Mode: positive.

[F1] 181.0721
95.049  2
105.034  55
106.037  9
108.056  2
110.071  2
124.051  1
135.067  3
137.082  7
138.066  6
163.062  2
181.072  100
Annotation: The ion is C7H9N4O2+. Retention 0.7 min.

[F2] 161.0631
55.055  12 [C4H7+]
57.070  100 [C4H9+]
58.074  9
59.050  2
61.011  5 [C2H5S+]
72.081  4
76.040  23
83.049  5 [C5H7O+ loss of C2H6OS]
84.960  9
85.065  7 [C5H9O+ loss of C2H4OS]
100.076  6
101.060  8 [C5H9O2+ loss of C2H4S]
102.970  3
105.034  10
113.964  6
118.065  6
131.974  4
Annotation: Tentative composition C7H13O2S+. This ion alone may not settle the call. Retention 0.9 min.

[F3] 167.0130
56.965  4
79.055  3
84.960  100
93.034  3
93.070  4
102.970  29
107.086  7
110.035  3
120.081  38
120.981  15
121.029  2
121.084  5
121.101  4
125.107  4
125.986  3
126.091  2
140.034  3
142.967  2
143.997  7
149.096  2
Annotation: Probably not a sample metabolite as such: calcium adduct ion, CaC5H7N2O2+. A better scan would help confirm this. Retention 0.8 min.

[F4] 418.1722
86.097  37 [C5H12N+]
97.028  19 [C5H5O2+]
98.060  10 [C5H8NO+]
105.070  3
110.071  40 [C5H8N3+]
114.066  3
115.039  9 [C5H7O3+]
118.032  3
122.072  8 [C6H8N3+]
122.097  3
127.039  28 [C6H7O3+]
127.061  7 [C4H7N4O+]
128.045  9
132.066  16 [C5H10NO3+]
134.027  8
144.066  43 [C6H10NO3+]
156.077  100 [C6H10N3O2+]
160.043  3
164.082  35 [C8H10N3O+]
180.077  3
186.058  3
195.064  3
207.088  15 [C9H11N4O2+]
208.071  12 [C9H10N3O3+]
223.061  7
225.099  51 [C9H13N4O3+]
225.120  3
235.083  19 [C10H11N4O3+]
236.067  10 [C10H10N3O4+]
241.070  6 [C11H13O6+]
253.093  16 [C10H13N4O4+]
274.074  3
303.144  10 [C15H19N4O3+]
400.162  24 [C19H22N5O5+ loss of H2O]
401.156  3
418.173  14 [precursor]
Annotation: [M+H]+ of C19H23N5O6; a weak lead is NC(CC(=O)O)C(=O)NC(Cc1cnc[nH]1)C(=O)NC(Cc1ccccc1)C(=O)O or something close to it. Retention 0.8 min.
Structure candidates for C19H23N5O6 [M+H]+, most likely first: NC(CC(=O)O)C(=O)NC(Cc1cnc[nH]1)C(=O)NC(Cc1ccccc1)C(=O)O 0.26; none of these 0.74

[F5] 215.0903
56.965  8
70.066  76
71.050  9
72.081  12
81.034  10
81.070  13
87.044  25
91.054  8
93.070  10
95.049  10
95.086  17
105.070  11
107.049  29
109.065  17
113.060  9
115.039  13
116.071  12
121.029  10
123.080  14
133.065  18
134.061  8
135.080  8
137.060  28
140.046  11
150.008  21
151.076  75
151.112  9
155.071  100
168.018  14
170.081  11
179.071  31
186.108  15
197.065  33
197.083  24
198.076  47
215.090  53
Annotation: Fragments with one fitting formula: 155.071 C8H11O3+, 115.039 C5H7O3+, 109.065 C7H9O+, 107.049 C7H7O+, 105.070 C8H9+, 95.086 C7H11+, 95.049 C6H7O+, 93.070 C7H9+, 91.054 C7H7+, 87.044 C4H7O2+, 81.070 C6H9+, 81.034 C5H5O+, 72.081 C4H10N+, 71.050 C4H7O+, 70.066 C4H8N+. Commonly read as 70.066 (proline immonium), though other structures fit. Retention 0.8 min.

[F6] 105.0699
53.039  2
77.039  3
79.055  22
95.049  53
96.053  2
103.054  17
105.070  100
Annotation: The ion is C8H9+. May be an in-source fragment. Retention 0.7 min.

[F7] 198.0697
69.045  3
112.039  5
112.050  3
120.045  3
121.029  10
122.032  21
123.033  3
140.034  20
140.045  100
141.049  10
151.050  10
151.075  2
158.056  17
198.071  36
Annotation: C7H9N4O3+; most likely C7H8N4O3 as [M+H]+. No structure assigned. The selected precursor is its M+1 isotope peak. Retention 0.8 min.

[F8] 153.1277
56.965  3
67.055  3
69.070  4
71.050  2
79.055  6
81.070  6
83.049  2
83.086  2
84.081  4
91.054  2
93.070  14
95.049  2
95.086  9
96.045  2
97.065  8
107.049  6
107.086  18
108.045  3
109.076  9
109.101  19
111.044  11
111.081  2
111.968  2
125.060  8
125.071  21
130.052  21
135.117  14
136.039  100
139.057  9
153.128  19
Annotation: The ion is C10H17O+. Much of the strong signal is not assigned to this ion. Retention 0.7 min.

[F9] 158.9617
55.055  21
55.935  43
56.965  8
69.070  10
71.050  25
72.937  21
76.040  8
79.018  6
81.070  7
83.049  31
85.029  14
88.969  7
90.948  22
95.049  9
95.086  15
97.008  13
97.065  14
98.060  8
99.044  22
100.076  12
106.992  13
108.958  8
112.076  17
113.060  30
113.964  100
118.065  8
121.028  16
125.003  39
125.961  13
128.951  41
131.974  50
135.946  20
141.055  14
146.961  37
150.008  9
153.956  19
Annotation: Likely inorganic or metal-containing ion. Retention 0.8 min.

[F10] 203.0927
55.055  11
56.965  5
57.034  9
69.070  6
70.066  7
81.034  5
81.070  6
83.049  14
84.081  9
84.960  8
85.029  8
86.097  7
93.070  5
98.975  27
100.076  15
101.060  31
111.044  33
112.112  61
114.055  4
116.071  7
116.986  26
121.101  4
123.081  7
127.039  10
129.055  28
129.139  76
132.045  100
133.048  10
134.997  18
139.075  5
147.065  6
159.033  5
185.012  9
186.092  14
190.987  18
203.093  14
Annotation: Tentative composition C9H15O5+. A better scan would help confirm this. Much of the strong signal is not assigned to this ion. Retention 0.9 min.

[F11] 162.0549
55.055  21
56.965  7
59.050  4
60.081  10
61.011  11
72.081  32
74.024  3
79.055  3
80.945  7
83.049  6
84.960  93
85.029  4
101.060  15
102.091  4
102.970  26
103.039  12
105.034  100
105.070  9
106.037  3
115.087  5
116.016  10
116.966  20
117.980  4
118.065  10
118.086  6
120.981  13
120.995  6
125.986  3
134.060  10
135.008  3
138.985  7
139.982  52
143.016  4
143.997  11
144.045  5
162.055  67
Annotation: The ion is C9H8NO2+. Much of the strong signal is not assigned to this ion. Retention 0.8 min.

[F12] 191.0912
55.018  4 [C3H3O+]
69.070  24 [C5H9+]
75.027  10
76.022  8
76.040  28
81.070  19 [C6H9+]
93.070  5 [C7H9+ loss of CH6O5]
97.065  9 [C6H9O+ loss of C2H6O4]
98.060  7
98.976  8
105.963  6
109.065  34 [C7H9O+ loss of CH6O4]
111.044  14 [C6H7O2+ loss of C2H8O3]
116.966  6
116.986  8
127.075  21 [C7H11O2+ loss of CH2O2 + H2O]
128.107  5
131.086  9
132.045  37
134.997  6
137.060  100 [C8H9O2+ loss of 3 H2O]
138.063  4
139.982  9
144.066  13
145.101  7
146.060  29
146.097  8
150.008  21
155.047  5
155.070  27 [C8H11O3+ loss of 2 H2O]
162.055  5
167.977  14
168.018  8
172.097  4
173.024  5
173.081  39 [C8H13O4+ loss of H2O]
Annotation: C8H15O5+; most likely C8H14O5 as [M+H]+. No structure assigned. Retention 0.8 min.

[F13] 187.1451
72.045  6 [C3H6NO+]
86.097  54 [C5H12N+]
98.060  5 [C5H8NO+ loss of C4H11NO]
99.063  6
100.076  6 [C5H10NO+ loss of C4H9NO]
101.079  5
114.091  4
125.107  10 [C7H13N2+ loss of C2H6O2]
126.092  40 [C7H12NO+ loss of C2H7NO]
126.111  24
127.095  100
128.097  11
128.107  68 [C7H14NO+ loss of C2H5NO]
129.111  2
131.118  3
143.118  5 [C7H15N2O+ loss of C2H4O]
144.122  14
145.134  82 [C7H17N2O+ loss of C2H2O]
146.137  3
169.134  3
187.146  18 [precursor]
Annotation: Tentative composition C9H19N2O2+. A better scan would help confirm this. Retention 0.7 min.

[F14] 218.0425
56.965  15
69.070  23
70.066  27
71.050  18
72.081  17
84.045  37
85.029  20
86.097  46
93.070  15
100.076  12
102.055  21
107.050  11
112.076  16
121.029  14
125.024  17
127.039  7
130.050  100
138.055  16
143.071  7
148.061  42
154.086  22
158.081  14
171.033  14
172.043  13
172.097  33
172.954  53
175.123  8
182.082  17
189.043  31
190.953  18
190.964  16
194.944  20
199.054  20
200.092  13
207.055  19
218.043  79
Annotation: Tentative composition C9H9NNaO4+. This ion alone may not settle the call. Much of the strong signal is not assigned to this ion. Retention 0.8 min.

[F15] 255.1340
82.065  4 [C5H8N+]
84.081  15 [C5H10N+]
85.029  3
94.065  9 [C6H8N+]
96.081  2
112.051  11
120.081  3
132.045  2
132.081  3
134.097  5 [C9H12N+]
146.096  3
148.112  82 [C10H14N+]
149.116  8
150.092  3
158.097  16 [C11H12N+ loss of CH7NO4]
159.081  3
163.123  3
175.123  100 [C11H15N2+ loss of CH4O4]
176.107  7 [C11H14NO+ loss of CH5NO3]
176.126  3
188.059  2
192.102  3
209.129  3
213.123  2
219.113  6 [C12H15N2O2+ loss of 2 H2O]
232.050  3
237.124  8 [C12H17N2O3+ loss of H2O]
255.135  3 [precursor]
Annotation: Tentatively pyrraline, NC(CCCCn1c(C=O)ccc1CO)C(=O)O (C12H18N2O4, [M+H]+). Retention 0.9 min.
Structure candidates for C12H18N2O4 [M+H]+, most likely first: pyrraline, NC(CCCCn1c(C=O)ccc1CO)C(=O)O 0.69; NC(CCCCc1cc(CO)[nH]c1C=O)C(=O)O 0.04; none of these 0.27

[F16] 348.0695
86.097  15
120.066  3
172.037  100 [C8H7NNaO2+]
173.041  4
199.022  4 [C6H8NaO6+]
201.123  21
229.118  3
348.069  28 [precursor]
Annotation: C14H15NNaO8+; most likely C14H15NO8 as [M+Na]+. No structure assigned. Retention 0.8 min.
Structure candidates for C14H15NO8 [M+Na]+, most likely first: Dihyroxy-1H-indole glucuronide I, O=C(O)C1OC(Oc2cc3[nH]ccc3cc2O)C(O)C(O)C1O 0.08; O=C1Nc2ccccc2C1OC1OC(C(=O)O)C(O)C(O)C1O (in silico) 0.05; none of these 0.87

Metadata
Sample origin: Homo sapiens
Acquired on: Q Exactive
Sample: extract: methanol; clinical group: healthy; method: C18 positive ESI, Q Exactive; material: urine
Project: Amerindians UrbanizationGradient
Tags: feces, urine, skin, urban
